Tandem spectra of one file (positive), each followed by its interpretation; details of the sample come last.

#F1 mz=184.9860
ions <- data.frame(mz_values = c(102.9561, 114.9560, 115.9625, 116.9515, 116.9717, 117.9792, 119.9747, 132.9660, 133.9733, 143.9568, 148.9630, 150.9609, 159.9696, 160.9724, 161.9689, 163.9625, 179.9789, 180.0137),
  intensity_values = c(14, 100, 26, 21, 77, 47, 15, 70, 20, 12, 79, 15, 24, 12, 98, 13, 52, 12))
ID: Likely inorganic or metal-containing ion. (p = 0.80). tR 10.1 min.

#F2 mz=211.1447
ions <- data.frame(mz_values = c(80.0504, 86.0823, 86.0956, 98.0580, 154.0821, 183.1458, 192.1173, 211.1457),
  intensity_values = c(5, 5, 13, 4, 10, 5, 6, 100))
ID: Likely formula C11H18N2O2 ([M+H]+, ion C11H19N2O2+). tR 7.0 min.

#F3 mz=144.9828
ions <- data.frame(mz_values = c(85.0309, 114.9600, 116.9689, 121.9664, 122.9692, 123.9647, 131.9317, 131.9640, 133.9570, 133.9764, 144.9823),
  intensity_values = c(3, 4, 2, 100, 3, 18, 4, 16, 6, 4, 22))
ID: Likely inorganic or metal-containing ion. (p = 0.80). tR 8.7 min.

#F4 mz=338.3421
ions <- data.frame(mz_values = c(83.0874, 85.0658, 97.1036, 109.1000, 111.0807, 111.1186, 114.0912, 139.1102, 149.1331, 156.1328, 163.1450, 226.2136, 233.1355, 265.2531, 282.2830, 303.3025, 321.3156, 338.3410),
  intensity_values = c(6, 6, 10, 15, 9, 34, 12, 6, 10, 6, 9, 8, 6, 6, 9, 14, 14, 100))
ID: Neutral losses: NH3 to 321.3156, H2O + NH3 to 303.3025. Assigned ions: 321.3156 C22H41O+, 303.3025 C22H39+, 149.1331 C11H17+, 114.0912 C6H12NO+, 111.0807 C7H11O+, 109.1000 C8H13+. The ion is C22H44NO+. tR 7.9 min.

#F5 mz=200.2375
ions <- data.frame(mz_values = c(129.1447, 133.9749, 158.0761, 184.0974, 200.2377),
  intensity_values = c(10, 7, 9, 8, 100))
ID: Ion formula probably C13H30N+. tR 9.6 min.

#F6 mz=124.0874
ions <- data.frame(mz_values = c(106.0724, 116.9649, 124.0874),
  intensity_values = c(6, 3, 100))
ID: The ion is C6H10N3+. A better scan would help confirm this. tR 7.6 min.

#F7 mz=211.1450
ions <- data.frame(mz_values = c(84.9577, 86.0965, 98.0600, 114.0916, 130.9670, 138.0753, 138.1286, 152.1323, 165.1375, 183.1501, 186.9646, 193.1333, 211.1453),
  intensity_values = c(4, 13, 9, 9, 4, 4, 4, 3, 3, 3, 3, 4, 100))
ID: Neutral losses: H2O to 193.1333, CO to 183.1501, CH2O2 to 165.1375. [M+H]+ of C11H18N2O2; a weak lead is Cyclo(proline-leucine), CC(C)CC1NC(=O)C2CCCN2C1=O or something close to it. (p = 0.63). tR 6.0 min.
Chance of each structure for C11H18N2O2 [M+H]+: Cyclo(proline-leucine), CC(C)CC1NC(=O)C2CCCN2C1=O, p=0.43 | CCCCC1NC(=O)C2CCCN2C1=O, p=0.16 | none of these, p=0.41

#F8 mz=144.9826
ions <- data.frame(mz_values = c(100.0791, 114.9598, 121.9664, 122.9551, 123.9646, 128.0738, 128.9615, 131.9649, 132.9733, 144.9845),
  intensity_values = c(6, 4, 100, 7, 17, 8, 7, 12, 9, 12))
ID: Likely inorganic or metal-containing ion. (p = 0.80). tR 7.8 min.

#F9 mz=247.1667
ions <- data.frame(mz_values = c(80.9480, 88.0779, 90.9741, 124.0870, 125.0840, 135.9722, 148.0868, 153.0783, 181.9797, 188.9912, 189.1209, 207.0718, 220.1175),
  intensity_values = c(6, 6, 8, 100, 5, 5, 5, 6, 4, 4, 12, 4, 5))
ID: Ion formula probably C12H19N6+. A better scan would help confirm this. (p = 0.90). tR 9.9 min.

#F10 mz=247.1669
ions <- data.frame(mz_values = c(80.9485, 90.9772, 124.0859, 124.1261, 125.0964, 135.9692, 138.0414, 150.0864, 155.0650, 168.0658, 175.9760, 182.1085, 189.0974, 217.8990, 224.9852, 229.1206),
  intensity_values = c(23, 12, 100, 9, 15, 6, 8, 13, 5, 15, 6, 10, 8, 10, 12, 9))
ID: Ion formula probably C16H23O2+. A better scan would help confirm this. Much of the strong signal is not assigned to this ion. tR 8.7 min.

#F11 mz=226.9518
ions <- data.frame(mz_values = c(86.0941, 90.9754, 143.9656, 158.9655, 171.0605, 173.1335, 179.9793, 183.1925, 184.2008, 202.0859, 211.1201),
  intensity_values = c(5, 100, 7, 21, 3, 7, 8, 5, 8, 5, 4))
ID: Likely salt cluster ion: C3HO4F3Na3+. (p = 0.97). tR 10.0 min.

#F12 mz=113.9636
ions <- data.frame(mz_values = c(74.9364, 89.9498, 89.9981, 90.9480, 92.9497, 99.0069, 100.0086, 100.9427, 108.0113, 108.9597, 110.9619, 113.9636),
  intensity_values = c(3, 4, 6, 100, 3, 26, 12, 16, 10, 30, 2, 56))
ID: Likely inorganic or metal-containing ion. (p = 0.80). tR 10.1 min.

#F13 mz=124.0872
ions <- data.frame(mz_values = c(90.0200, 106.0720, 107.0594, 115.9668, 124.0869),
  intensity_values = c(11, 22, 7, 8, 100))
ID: Neutral losses: NH3 to 107.0594. The ion is C6H10N3+. A better scan would help confirm this. tR 6.5 min.

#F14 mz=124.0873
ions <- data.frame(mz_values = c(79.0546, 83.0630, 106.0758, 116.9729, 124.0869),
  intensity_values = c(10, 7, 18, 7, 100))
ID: Ion formula probably C6H10N3+. tR 7.0 min.

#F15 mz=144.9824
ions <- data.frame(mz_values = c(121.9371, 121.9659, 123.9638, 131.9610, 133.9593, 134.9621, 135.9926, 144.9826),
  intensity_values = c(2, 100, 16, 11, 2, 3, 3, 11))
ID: Likely inorganic or metal-containing ion. (p = 0.80). tR 9.8 min.

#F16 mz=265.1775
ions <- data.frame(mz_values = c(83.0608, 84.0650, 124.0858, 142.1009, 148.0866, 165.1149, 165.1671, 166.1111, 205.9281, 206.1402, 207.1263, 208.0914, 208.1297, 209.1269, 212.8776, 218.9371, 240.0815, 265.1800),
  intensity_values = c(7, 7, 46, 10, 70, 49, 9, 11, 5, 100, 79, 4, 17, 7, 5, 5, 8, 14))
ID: Ion formula probably C12H21N6O+. This ion alone may not settle the call. (p = 0.68). tR 10.0 min.

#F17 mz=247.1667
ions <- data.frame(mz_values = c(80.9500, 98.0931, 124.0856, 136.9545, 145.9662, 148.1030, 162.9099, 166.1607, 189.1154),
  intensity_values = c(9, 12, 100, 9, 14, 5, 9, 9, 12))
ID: Ion formula probably C12H19N6+. A better scan would help confirm this. (p = 0.90). tR 9.5 min.

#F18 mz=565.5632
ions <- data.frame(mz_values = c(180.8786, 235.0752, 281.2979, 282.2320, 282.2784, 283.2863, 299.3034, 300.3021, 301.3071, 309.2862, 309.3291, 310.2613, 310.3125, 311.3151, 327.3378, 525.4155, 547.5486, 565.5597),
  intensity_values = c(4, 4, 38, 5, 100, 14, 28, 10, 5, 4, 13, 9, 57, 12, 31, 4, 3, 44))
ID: Main product ions: 327.3378 C20H43N2O+, 310.3125 C20H40NO+, 282.2784 C18H36NO+. [M+H]+ of C36H72N2O2; probably N-[2-(hexadecanoylamino)ethyl]octadecanamide, CCCCCCCCCCCCCCCCCC(=O)NCCNC(=O)CCCCCCCCCCCCCCC or a near isomer. (p = 0.71). tR 9.6 min.
Chance of each structure for C36H72N2O2 [M+H]+: N-[2-(hexadecanoylamino)ethyl]octadecanamide, CCCCCCCCCCCCCCCCCC(=O)NCCNC(=O)CCCCCCCCCCCCCCC, p=0.71 | none of these, p=0.29

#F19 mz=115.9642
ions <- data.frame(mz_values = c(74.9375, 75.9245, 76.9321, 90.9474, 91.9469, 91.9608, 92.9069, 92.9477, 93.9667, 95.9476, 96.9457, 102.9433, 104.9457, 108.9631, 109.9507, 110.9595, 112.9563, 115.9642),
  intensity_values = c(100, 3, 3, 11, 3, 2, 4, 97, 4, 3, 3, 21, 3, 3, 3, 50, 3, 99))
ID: Likely inorganic or metal-containing ion. (p = 0.80). tR 10.0 min.

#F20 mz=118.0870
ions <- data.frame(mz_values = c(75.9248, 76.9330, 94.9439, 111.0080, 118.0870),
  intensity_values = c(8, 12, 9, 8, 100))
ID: Ion formula probably C5H12NO2+. tR 8.0 min.

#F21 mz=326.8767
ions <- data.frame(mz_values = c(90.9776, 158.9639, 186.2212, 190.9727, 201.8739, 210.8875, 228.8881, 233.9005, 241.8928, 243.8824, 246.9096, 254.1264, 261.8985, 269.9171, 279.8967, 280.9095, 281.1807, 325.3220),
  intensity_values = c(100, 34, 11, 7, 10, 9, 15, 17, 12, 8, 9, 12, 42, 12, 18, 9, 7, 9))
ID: Likely inorganic or metal-containing ion. A better scan would help confirm this. (p = 0.71). tR 9.8 min.

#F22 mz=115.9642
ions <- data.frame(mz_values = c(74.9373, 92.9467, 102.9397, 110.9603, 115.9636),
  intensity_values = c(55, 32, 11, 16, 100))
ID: Likely inorganic or metal-containing ion. (p = 0.80). tR 6.6 min.

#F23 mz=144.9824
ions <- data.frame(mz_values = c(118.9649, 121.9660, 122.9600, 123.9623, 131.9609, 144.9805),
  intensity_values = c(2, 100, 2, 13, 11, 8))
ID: Likely inorganic or metal-containing ion. (p = 0.80). tR 9.2 min.

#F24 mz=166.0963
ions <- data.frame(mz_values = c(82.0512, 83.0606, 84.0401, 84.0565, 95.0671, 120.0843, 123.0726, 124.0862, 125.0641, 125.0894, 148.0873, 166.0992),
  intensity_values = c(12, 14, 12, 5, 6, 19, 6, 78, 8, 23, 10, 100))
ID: Neutral losses: C2H2O to 124.0862. Candidate ion formulas, none certain: C8H12N3O+ (51% of fragment height). The first would be C8H11N3O as [M+H]+. If C8H12N3O+: main product ions: 124.0862 C6H10N3+, 83.0606 C4H7N2+. tR 9.1 min.

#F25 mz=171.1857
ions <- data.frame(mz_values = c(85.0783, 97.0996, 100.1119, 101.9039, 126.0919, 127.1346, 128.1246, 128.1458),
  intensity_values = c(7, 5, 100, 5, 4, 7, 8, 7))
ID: Fragments: 100.1119 C6H14N+, 97.0996 C7H13+. Likely formula C10H22N2 ([M+H]+, ion C10H23N2+). (p = 0.73). tR 10.0 min.
Chance of each structure for C10H22N2 [M+H]+: 1-ethyl-2,3,5,6-tetramethylpiperazine, CCN1C(C)C(C)NC(C)C1C, p=0.11 | none of these, p=0.89

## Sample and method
Study organism: Escherichia coli
MS platform: maXis 4G
Sample: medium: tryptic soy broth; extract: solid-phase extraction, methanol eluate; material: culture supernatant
Project: AMG Bloom Attack
Keywords: bacteria, cultures, bloom
